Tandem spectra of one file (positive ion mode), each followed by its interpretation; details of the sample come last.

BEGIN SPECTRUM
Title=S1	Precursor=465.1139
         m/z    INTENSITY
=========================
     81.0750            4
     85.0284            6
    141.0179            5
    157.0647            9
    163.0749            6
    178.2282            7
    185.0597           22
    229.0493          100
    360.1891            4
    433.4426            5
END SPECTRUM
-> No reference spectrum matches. No formula scored well. Fragments with one fitting formula: 157.0647 C11H9O+, 85.0284 C4H5O2+. Energy setting: 50.

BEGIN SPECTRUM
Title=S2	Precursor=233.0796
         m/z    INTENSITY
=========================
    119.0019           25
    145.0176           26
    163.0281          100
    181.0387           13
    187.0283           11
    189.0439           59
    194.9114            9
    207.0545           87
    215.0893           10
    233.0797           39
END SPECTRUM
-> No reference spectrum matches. No formula scored well. Energy setting: 20.

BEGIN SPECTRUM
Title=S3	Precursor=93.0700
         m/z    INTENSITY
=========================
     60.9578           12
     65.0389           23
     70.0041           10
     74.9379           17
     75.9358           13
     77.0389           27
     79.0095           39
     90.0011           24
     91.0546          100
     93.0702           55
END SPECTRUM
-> Best ion formula, uncertain: C7H9+. Energy setting: 20.

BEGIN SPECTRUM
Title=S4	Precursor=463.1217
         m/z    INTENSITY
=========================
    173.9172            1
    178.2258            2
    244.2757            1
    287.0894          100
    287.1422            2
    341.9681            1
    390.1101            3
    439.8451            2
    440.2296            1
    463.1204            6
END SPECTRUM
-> Best ion formula, uncertain: C20H24NaO11+. This scan alone may not settle the call. Confidence 0.84. Energy setting: 20.
Peak formulas, by exact mass: 463.1204 C20H24NaO11+ (precursor) | 287.0894 C14H16NaO5+

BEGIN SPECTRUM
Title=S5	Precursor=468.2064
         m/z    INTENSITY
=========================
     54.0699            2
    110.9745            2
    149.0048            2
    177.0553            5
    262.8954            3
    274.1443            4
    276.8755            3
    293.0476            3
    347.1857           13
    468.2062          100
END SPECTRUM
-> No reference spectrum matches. Ranked ion formulas (unconfirmed): C23H34NO7S+, score 0.09. Energy setting: 15.

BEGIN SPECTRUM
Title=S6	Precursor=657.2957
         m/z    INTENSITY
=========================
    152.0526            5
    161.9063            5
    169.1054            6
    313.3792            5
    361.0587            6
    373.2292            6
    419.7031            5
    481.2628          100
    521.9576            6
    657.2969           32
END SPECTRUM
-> Likely formula C26H50O17 ([M+Na]+, ion C26H50NaO17+). Another ion of the same compound would help confirm this. Confidence 0.76. Energy setting: 20.
Peak formulas, by exact mass: 657.2969 C26H50NaO17+ (precursor) | 481.2628 C20H42NaO11+ | 361.0587 C8H18NaO14+

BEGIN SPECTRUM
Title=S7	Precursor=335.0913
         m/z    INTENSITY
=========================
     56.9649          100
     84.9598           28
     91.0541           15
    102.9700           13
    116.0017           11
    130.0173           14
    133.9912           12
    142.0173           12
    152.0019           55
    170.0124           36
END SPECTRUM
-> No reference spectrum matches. No formula scored well. Fragments with one fitting formula: 91.0541 C7H7+. Energy setting: 80.

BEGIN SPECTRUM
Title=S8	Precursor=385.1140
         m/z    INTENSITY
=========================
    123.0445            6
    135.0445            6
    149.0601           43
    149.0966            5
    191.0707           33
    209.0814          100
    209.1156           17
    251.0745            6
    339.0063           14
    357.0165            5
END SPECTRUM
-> Best ion formula, uncertain: C17H21O10+. Confidence 0.79. Energy setting: 25.
Peak formulas, by exact mass: 209.0814 C11H13O4+ | 191.0707 C11H11O3+ | 149.0966 C10H13O+ | 149.0601 C9H9O2+ | 135.0445 C8H7O2+ | 123.0445 C7H7O2+

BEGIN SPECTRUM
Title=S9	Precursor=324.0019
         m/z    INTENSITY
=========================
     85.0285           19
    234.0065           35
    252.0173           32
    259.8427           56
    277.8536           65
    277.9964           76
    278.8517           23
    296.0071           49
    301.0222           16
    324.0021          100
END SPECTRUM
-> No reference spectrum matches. No formula scored well. Neutral losses: CO to 296.0071, CH2O2 to 277.9964. Fragments with one fitting formula: 85.0285 C4H5O2+. Energy setting: 25.

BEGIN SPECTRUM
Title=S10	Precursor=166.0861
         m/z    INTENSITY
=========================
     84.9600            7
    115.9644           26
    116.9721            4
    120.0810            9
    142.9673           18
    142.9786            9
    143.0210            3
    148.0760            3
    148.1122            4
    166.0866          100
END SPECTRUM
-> Best ion formula, uncertain: C9H12NO2+. This spectrum alone may not be enough to confirm it. Energy setting: 20.

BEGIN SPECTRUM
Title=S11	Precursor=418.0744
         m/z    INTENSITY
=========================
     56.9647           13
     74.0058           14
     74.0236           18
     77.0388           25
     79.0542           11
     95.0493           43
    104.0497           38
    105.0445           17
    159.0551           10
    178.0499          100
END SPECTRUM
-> Likely formula C15H19N3O7S2 ([M+H]+, ion C15H20N3O7S2+). Confidence 0.75. Energy setting: 80.
Peak formulas, by exact mass: 178.0499 C9H8NO3+ | 159.0551 C9H7N2O+ | 105.0445 C6H5N2+ | 104.0497 C7H6N+ | 95.0493 C6H7O+ | 79.0542 C6H7+ | 77.0388 C6H5+ | 74.0236 C2H4NO2+ | 74.0058 C2H4NS+

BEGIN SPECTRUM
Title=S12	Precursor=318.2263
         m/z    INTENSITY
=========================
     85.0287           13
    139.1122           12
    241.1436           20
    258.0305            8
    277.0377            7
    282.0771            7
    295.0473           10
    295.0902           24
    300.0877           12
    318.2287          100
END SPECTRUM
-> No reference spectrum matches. No formula scored well. Fragments with one fitting formula: 139.1122 C9H15O+, 85.0287 C4H5O2+. Energy setting: 20.

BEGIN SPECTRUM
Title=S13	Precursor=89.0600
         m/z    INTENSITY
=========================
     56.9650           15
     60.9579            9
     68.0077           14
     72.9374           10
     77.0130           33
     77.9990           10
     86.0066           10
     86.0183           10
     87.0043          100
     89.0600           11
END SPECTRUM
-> Best ion formula, uncertain: C4H9O2+. Possibly formed in the source. Much of the strong signal is not assigned to this ion. Energy setting: 20.

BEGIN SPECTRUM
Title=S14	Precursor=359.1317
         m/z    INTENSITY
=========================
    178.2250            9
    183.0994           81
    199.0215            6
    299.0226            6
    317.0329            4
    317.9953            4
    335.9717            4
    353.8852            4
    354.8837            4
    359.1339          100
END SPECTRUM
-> Likely formula C14H24O9 ([M+Na]+, ion C14H24NaO9+). This scan alone may not settle the call. Confidence 0.91. Energy setting: 20.
Peak formulas, by exact mass: 359.1339 C14H24NaO9+ (precursor) | 199.0215 C6H8NaO6+ | 183.0994 C8H16NaO3+

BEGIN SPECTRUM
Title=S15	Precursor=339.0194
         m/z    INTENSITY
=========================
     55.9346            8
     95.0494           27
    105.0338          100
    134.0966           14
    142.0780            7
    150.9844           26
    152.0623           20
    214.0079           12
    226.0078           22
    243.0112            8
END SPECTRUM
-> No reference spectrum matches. No formula scored well. Fragments with one fitting formula: 134.0966 C9H12N+, 95.0494 C6H7O+. Energy setting: 60.

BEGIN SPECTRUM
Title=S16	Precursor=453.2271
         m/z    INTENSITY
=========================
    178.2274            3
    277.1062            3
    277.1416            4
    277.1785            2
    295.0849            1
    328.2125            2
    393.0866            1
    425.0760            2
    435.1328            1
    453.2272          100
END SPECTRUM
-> Composition C19H37N2O8S+; not identified further. This scan alone may not settle the call. Energy setting: 15.

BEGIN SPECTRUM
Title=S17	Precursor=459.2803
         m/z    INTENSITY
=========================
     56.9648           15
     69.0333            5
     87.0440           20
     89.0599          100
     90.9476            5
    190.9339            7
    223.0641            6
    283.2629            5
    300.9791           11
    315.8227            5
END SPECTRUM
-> [M+H]+ of C20H42O11, probably decaethylene glycol, OCCOCCOCCOCCOCCOCCOCCOCCOCCOCCO. Confidence 0.83. Energy setting: 80.
Chance of each structure for C20H42O11 [M+H]+: decaethylene glycol, OCCOCCOCCOCCOCCOCCOCCOCCOCCOCCO 0.83 | other 0.17
Peak formulas, by exact mass: 283.2629 C18H35O2+ | 89.0599 C4H9O2+ from *CCOCCO | 87.0440 C4H7O2+ | 69.0333 C4H5O+

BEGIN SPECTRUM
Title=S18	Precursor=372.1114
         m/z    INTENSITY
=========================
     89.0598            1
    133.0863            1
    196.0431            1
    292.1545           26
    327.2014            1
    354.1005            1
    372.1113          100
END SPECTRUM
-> Likely formula C16H21NO7S ([M+H]+, ion C16H22NO7S+). This scan alone may not settle the call. Confidence 0.80. Energy setting: 10.
Peak formulas, by exact mass: 372.1113 C16H22NO7S+ (precursor) | 292.1545 C16H22NO4+ loss of SO3

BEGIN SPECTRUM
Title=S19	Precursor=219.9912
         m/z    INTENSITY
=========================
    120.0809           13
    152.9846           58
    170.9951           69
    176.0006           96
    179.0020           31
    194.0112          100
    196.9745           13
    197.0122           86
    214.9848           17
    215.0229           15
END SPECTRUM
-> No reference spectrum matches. No formula scored well. Neutral losses: CO2 to 176.0006. Energy setting: 20.

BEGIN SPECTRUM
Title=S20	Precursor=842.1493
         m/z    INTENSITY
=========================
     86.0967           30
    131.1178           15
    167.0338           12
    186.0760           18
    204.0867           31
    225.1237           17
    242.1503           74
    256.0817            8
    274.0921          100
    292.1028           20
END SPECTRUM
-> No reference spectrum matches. No formula scored well. Fragments with one fitting formula: 131.1178 C6H15N2O+, 86.0967 C5H12N+. Energy setting: 20.

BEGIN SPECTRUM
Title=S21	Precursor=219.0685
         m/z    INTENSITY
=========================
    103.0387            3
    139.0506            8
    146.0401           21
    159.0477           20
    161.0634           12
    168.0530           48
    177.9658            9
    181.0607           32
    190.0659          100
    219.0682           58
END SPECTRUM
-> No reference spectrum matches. No formula scored well. Neutral losses: C2H4O2 to 159.0477. Energy setting: 10.

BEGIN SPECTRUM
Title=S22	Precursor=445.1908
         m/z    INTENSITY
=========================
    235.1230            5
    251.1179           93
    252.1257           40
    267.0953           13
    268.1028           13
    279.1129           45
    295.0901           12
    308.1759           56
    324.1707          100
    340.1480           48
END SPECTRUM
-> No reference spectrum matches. Ranked ion formulas (unconfirmed): C22H29N4O4S+, score 0.69. The first would be C22H28N4O4S as [M+H]+. If C22H29N4O4S+: fragments: 340.1480 C19H22N3OS+, 324.1707 C19H22N3O2+, 308.1759 C19H22N3O+, 295.0901 C17H15N2OS+, 267.0953 C16H15N2S+. Energy setting: 50.

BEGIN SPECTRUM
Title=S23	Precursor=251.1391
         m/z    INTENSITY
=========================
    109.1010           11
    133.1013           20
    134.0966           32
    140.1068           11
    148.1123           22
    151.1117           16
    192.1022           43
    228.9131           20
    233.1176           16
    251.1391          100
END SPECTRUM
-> Best ion formula, uncertain: C13H19N2O3+. Confidence 0.81. Energy setting: 20.
Peak formulas, by exact mass: 251.1391 C13H19N2O3+ (precursor) | 192.1022 C11H14NO2+ loss of C2H5NO | 151.1117 C10H15O+ | 148.1123 C10H14N+ | 140.1068 C8H14NO+ | 134.0966 C9H12N+ | 133.1013 C10H13+ | 109.1010 C8H13+

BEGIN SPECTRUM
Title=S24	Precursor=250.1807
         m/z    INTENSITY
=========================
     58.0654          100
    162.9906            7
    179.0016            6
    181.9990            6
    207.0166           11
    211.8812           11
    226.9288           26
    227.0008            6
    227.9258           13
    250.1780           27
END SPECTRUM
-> Likely formula C15H23NO2 ([M+H]+, ion C15H24NO2+). Confidence 0.80. Energy setting: 20.
Chance of each structure for C15H23NO2 [M+H]+: N,O-Desmethyltramadol, CN(C)CC1CCCCC1(O)c1cccc(O)c1 0.14 | other 0.86
Peak formulas, by exact mass: 250.1780 C15H24NO2+ (precursor) | 58.0654 C3H8N+

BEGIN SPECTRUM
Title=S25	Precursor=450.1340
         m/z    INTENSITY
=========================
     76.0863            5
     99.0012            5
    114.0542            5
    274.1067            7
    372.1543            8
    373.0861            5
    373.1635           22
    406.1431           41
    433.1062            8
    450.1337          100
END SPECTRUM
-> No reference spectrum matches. Ranked ion formulas (unconfirmed): C20H24N3O7S+, score 0.45. Energy setting: 15.

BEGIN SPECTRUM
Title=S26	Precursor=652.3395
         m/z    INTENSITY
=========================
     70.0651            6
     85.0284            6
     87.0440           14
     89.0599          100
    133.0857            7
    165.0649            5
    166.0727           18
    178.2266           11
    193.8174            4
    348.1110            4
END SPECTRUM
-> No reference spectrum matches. No formula scored well. Fragments with one fitting formula: 166.0727 C6H8N5O+, 133.0857 C6H13O3+, 89.0599 C4H9O2+, 87.0440 C4H7O2+, 85.0284 C4H5O2+, 70.0651 C4H8N+. Energy setting: 60.

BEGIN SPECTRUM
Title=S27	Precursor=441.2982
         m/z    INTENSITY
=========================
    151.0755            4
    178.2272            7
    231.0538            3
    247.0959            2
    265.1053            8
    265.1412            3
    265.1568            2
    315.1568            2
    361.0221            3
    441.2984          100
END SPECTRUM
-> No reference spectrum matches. No formula scored well. Fragments with one fitting formula: 151.0755 C9H11O2+. Energy setting: 20.

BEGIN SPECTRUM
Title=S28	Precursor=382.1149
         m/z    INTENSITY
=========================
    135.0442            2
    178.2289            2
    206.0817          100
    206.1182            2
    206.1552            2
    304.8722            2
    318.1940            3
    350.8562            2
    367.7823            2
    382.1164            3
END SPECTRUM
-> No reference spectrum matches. No formula scored well. Neutral losses: C6H8O6 to 206.0817. Energy setting: 25.

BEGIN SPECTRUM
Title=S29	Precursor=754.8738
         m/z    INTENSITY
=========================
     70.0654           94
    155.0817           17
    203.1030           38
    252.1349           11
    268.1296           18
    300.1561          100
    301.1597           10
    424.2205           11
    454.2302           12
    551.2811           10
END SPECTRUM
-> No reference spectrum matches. No formula scored well. Fragments with one fitting formula: 155.0817 C7H11N2O2+, 70.0654 C4H8N+. Energy setting: 30.

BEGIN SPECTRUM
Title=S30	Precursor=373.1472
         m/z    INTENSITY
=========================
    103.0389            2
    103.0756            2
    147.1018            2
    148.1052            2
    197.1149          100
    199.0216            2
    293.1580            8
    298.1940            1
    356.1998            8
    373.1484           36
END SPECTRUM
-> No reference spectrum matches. Ranked ion formulas (unconfirmed): C15H26NaO9+, score 0.19. Neutral losses: C6H8O6 to 197.1149. Energy setting: 15.

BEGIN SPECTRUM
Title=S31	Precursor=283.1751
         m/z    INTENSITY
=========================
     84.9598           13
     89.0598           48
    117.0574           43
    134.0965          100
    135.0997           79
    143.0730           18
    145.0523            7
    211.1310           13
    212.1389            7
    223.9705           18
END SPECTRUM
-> Composition C12H27O7+; not identified further. Another ion of the same compound would help confirm this. Much of the strong signal is not assigned to this ion. Energy setting: 50.

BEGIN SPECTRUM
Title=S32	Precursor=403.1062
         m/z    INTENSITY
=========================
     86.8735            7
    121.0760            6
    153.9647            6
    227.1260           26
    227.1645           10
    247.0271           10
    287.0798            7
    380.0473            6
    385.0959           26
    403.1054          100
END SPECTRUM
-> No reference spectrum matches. No formula scored well. Neutral losses: H2O to 385.0959. Fragments with one fitting formula: 121.0760 C7H9N2+. Energy setting: 15.

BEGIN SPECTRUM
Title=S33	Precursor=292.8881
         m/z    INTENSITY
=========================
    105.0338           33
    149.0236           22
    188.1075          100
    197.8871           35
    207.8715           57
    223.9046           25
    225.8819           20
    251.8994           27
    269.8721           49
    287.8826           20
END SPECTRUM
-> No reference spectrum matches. No formula scored well. Energy setting: 25.

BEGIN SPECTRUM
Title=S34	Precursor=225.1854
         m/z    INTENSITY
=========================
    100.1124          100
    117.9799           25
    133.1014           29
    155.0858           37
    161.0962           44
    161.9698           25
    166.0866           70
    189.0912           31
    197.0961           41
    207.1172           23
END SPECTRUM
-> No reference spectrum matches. No formula scored well. Energy setting: 20.

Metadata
Organism listed for the study: Homo sapiens
Project: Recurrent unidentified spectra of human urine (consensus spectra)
